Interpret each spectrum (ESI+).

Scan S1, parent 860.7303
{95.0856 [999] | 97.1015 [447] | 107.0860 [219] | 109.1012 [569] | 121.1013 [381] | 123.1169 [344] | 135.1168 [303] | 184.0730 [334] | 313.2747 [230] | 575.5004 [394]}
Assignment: By mass alone: 135.1168 C10H15+, 123.1169 C9H15+, 121.1013 C9H13+, 109.1012 C8H13+, 107.0860 C8H11+, 97.1015 C7H13+, 95.0856 C7H11+. It comes off at 4041 s.

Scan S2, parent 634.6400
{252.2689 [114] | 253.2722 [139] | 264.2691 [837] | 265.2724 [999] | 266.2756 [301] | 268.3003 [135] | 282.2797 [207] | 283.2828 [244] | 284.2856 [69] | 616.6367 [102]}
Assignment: Best ion formula, uncertain: C42H82NO2+. What was isolated is the M+2 isotope of that ion. It comes off at 3898 s.

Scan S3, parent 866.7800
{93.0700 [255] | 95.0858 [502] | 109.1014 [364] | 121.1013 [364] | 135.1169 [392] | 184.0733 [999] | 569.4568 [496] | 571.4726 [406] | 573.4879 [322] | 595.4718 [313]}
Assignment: By mass alone: 135.1169 C10H15+, 121.1013 C9H13+, 109.1014 C8H13+, 95.0858 C7H11+, 93.0700 C7H9+. It comes off at 4034 s.

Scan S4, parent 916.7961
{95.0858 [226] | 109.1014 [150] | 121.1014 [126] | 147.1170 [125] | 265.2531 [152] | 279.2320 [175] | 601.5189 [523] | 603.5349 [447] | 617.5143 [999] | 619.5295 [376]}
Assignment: Best ion formula, uncertain: C57H106NO7+. It comes off at 4018 s.
Fragment ions: 619.5295 C39H71O5+; 617.5143 C39H69O5+; 603.5349 C39H71O4+; 601.5189 C39H69O4+; 279.2320 C18H31O2+; 265.2531 C18H33O+; 147.1170 C11H15+; 121.1014 C9H13+; 109.1014 C8H13+; 95.0858 C7H11+

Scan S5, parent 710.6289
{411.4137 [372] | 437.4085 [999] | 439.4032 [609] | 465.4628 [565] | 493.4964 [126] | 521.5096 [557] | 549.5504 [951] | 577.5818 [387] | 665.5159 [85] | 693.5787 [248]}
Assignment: Ion formula C43H84NO6+; adduct and structure open. This scan alone may not settle the call. It comes off at 3928 s.

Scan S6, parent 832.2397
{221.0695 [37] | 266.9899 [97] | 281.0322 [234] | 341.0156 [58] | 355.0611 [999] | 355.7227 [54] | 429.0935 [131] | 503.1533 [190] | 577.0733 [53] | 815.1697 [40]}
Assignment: Likely siloxane background ion. This scan alone may not settle the call. Confidence 0.93. It comes off at 3864 s.

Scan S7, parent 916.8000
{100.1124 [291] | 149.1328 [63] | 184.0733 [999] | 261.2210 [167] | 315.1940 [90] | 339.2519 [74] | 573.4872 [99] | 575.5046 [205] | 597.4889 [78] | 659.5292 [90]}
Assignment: By mass alone: 149.1328 C11H17+, 100.1124 C6H14N+. It comes off at 3891 s.

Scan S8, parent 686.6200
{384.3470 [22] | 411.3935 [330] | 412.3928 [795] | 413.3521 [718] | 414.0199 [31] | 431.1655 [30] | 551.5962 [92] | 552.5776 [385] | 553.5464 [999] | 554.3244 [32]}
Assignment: Best ion formula, uncertain: C41H82NO6+. What was isolated is the M+2 isotope of that ion. It comes off at 3939 s.

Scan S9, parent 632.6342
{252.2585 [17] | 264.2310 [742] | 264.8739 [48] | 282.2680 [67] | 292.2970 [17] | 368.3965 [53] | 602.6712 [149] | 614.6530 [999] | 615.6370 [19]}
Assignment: Ion formula C42H82NO2+; adduct and structure open. This scan alone may not settle the call. Much of the strong signal is not assigned to this ion. It comes off at 3893 s.

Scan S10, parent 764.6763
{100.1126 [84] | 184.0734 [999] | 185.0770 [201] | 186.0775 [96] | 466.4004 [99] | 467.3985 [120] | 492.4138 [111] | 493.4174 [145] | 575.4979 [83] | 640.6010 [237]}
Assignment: By mass alone: 100.1126 C6H14N+. It comes off at 3953 s.

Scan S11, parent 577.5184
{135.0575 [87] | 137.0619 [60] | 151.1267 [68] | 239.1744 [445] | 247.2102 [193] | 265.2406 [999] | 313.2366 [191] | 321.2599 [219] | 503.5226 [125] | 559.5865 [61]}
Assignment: Ion formula C37H69O4+; adduct and structure open. This scan alone may not settle the call. It comes off at 3854 s.

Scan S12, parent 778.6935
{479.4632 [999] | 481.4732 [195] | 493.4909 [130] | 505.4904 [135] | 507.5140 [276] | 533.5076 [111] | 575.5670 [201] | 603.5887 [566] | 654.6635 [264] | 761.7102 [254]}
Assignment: Best ion formula, uncertain: C48H92NO6+. This scan alone may not settle the call. It comes off at 4059 s.

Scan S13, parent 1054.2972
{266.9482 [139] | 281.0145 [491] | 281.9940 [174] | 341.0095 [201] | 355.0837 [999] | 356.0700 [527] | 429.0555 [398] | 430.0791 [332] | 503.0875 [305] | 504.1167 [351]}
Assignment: Likely siloxane background ion. This scan alone may not settle the call. Confidence 0.93. It comes off at 4065 s.

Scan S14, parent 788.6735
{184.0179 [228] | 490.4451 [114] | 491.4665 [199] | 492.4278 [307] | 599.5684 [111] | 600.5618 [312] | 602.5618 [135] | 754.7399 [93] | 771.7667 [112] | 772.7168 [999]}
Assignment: Best ion formula, uncertain: C47H91NNaO6+. This ion alone may not settle the call. Much of the strong signal is not assigned to this ion. It comes off at 3976 s.

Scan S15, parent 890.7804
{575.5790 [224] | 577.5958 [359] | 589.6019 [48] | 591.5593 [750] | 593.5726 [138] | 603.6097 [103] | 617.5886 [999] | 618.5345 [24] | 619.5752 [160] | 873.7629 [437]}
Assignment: Ion formula C55H104NO7+; adduct and structure open. This scan alone may not settle the call. Confidence 0.97. It comes off at 4012 s.
Fragment ions: 617.5886 C41H77O3+; 603.6097 C41H79O2+; 575.5790 C39H75O2+

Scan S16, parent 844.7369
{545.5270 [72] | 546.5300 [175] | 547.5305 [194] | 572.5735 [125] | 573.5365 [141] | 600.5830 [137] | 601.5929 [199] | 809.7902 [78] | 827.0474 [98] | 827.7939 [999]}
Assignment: Best ion formula, uncertain: C53H98NO6+. Much of the strong signal is not assigned to this ion. It comes off at 4052 s.

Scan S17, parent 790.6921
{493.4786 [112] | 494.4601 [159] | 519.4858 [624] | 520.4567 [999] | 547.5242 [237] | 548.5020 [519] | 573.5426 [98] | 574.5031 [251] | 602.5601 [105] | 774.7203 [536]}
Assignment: Best ion formula, uncertain: C49H92NO6+. It comes off at 4028 s.

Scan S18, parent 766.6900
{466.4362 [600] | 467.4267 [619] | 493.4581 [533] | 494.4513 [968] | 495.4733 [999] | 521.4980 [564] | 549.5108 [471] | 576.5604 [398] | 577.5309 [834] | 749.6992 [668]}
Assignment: Best ion formula, uncertain: C47H92NO6+. It comes off at 4023 s.

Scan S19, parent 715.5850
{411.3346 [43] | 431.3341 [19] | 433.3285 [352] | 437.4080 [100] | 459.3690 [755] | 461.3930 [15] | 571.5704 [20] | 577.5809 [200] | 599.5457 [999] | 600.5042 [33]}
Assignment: Ion formula C43H80NaO6+; adduct and structure open. This scan alone may not settle the call. It comes off at 3946 s.

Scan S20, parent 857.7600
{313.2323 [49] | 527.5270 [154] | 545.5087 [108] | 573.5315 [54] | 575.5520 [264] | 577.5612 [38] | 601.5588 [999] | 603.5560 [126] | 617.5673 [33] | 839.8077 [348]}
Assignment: C55H101O6+; most likely C55H100O6 as [M+H]+. No structure assigned. This scan alone may not settle the call. Confidence 0.72. It comes off at 3981 s.
Fragment ions: 603.5560 C36H75O6+; 601.5588 C40H73O3+

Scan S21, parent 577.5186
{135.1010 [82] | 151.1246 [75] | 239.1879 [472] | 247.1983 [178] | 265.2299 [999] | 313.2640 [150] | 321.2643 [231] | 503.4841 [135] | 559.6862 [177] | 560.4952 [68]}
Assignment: Ion formula C37H69O4+; adduct and structure open. This scan alone may not settle the call. It comes off at 4008 s.

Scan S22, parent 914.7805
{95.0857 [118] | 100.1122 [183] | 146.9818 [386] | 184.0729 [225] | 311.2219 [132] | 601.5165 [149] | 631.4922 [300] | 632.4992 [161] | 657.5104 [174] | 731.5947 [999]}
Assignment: Best ion formula, uncertain: C57H104NO7+. It comes off at 3889 s.

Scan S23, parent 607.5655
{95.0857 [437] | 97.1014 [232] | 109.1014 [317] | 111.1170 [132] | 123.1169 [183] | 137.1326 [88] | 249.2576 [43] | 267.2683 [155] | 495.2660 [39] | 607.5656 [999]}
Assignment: Ion formula C39H75O4+; adduct and structure open. Class: Glycerolipids. Confidence 1.00. It comes off at 3869 s.
Fragment ions: 607.5656 C39H75O4+ (precursor); 267.2683 C18H35O+; 249.2576 C18H33+; 137.1326 C10H17+; 123.1169 C9H15+; 111.1170 C8H15+; 109.1014 C8H13+; 97.1014 C7H13+; 95.0857 C7H11+

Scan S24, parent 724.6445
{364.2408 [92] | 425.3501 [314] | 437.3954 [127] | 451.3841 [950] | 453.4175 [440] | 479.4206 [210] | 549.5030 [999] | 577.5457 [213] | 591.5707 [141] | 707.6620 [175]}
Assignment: Best ion formula, uncertain: C44H86NO6+. It comes off at 3979 s.

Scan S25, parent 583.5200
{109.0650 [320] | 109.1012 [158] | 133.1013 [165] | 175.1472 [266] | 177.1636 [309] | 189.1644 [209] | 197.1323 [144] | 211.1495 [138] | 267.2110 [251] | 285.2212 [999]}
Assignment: Candidate ion formulas, none certain: C38H67N2O2+ 0.67. The first would be C38H66N2O2 as [M+H]+. If C38H67N2O2+: assigned ions: 285.2212 C20H29O+, 267.2110 C20H27+, 197.1323 C15H17+, 189.1644 C14H21+, 177.1636 C13H21+, 133.1013 C10H13+, 109.1012 C8H13+, 109.0650 C7H9O+. It comes off at 3929 s.

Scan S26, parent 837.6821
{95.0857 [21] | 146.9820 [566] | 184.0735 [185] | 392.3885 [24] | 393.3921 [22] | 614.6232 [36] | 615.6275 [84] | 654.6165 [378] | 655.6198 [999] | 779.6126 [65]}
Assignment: Ion formula C47H95N2NaO6P+; adduct and structure open. Confidence 0.96. It comes off at 3976 s.
Fragment ions: 146.9820 C2H5NaO4P+

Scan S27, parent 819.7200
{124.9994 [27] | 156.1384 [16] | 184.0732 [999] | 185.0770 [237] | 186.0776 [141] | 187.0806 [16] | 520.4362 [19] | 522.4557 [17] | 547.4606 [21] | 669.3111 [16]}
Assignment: Probably SM 42:0;O2, C47H97N2O6P, as [M+H]+. What was isolated is the M+2 isotope of that ion. Confidence 0.73. It comes off at 4040 s.

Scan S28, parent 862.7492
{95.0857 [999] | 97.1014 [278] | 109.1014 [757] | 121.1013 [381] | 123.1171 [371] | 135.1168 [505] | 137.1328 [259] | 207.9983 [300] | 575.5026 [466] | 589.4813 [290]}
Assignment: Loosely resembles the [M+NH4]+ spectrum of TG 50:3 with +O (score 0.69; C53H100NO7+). By mass alone: 137.1328 C10H17+, 135.1168 C10H15+, 123.1171 C9H15+, 121.1013 C9H13+, 109.1014 C8H13+, 97.1014 C7H13+, 95.0857 C7H11+. It comes off at 3959 s.

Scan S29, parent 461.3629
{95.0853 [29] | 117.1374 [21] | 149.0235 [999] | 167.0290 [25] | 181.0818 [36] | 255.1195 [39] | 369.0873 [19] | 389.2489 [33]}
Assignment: C29H49O4+; most likely C29H48O4 as [M+H]+. No structure assigned. Class: Benzene and substituted derivatives. Confidence 0.97. It comes off at 3903 s.
Possible structures for C29H48O4 [M+H]+ (probability): 1-O-decyl 2-O-undecyl benzene-1,2-dicarboxylate, CCCCCCCCCCCOC(=O)c1ccccc1C(=O)OCCCCCCCCCC, p=0.23; 2-henicosoxycarbonylbenzoic acid, CCCCCCCCCCCCCCCCCCCCCOC(=O)c1ccccc1C(=O)O, p=0.11; other, p=0.66
Fragment ions: 149.0235 C8H5O3+

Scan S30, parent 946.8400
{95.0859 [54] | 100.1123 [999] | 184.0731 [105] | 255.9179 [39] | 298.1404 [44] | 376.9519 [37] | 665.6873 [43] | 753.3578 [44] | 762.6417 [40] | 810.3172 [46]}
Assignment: By mass alone: 100.1123 C6H14N+, 95.0859 C7H11+. It comes off at 4009 s.

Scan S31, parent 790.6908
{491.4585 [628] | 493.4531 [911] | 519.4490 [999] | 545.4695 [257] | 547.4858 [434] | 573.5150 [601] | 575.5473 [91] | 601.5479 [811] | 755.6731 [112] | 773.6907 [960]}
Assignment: Best ion formula, uncertain: C49H92NO6+. It comes off at 4036 s.

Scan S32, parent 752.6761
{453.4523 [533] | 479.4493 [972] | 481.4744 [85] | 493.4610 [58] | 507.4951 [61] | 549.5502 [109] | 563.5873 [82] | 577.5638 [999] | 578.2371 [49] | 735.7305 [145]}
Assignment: Ion formula C46H90NO6+; adduct and structure open. This scan alone may not settle the call. It comes off at 4053 s.

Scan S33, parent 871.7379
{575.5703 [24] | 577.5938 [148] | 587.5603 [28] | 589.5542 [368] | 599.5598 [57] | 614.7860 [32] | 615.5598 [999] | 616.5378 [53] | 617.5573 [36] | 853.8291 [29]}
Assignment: Best ion formula, uncertain: C53H100NaO7+. This scan alone may not settle the call. It comes off at 3972 s.

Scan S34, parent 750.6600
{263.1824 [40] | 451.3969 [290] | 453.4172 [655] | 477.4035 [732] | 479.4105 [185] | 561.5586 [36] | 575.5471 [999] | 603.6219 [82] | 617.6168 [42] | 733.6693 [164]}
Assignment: Best ion formula, uncertain: C46H88NO6+. It comes off at 3992 s.

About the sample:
Organism: Mus musculus
Instrument: LTQ Orbitrap Velos
Preparation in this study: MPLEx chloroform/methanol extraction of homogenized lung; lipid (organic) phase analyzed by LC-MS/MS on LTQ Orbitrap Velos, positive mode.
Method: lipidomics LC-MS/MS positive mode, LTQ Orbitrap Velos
Material: lung
Time: 2 days
Title: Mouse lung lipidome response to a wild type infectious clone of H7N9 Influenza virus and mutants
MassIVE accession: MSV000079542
